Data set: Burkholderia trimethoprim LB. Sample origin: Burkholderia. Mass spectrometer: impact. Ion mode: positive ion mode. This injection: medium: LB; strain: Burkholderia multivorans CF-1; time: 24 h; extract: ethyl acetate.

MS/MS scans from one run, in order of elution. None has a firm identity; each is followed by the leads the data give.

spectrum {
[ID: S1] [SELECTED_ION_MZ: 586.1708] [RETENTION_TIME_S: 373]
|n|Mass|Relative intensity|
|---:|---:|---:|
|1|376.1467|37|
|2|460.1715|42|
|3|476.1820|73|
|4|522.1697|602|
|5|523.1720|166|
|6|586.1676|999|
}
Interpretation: Tentative composition C23H37N3NaO7S3+. (p = 0.53).
Possible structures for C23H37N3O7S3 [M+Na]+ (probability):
- 33% Spiruchostatin C, CCC(C)C1NC(=O)C2CSSCCC=CC(CC(=O)NC(CC[S+](C)[O-])C(=O)N2)OC(=O)CC1O
- 67% other
Annotated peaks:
- 460.1715 = C21H31N3NaO3S2+ (loss of C2H6O4S)
- 522.1697 = C22H33N3NaO6S2+ (loss of CH4OS)
- 586.1676 = C23H37N3NaO7S3+ (precursor)

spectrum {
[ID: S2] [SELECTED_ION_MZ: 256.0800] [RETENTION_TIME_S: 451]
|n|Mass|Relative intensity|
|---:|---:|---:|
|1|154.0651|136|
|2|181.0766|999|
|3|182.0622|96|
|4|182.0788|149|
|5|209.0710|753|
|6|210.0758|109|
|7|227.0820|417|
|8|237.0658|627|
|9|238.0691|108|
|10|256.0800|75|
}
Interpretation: Ion C14H11N2O3+, likely [M+H]+ of C14H10N2O3; structure open. What was isolated is the M+1 isotope of that ion. (p = 0.76)

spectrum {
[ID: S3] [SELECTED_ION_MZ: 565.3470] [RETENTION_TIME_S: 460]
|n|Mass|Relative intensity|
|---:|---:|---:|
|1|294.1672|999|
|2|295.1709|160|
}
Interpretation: [2M+Na]+ of C14H25NO4; a weak lead is 3-hydroxy-C10-homoserine lactone, CCCCCCCC(O)CC(=O)NC1CCOC1=O or something close to it. This ion alone may not settle the call. (p = 0.52).
Annotated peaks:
- 294.1672 = C14H25NNaO4+
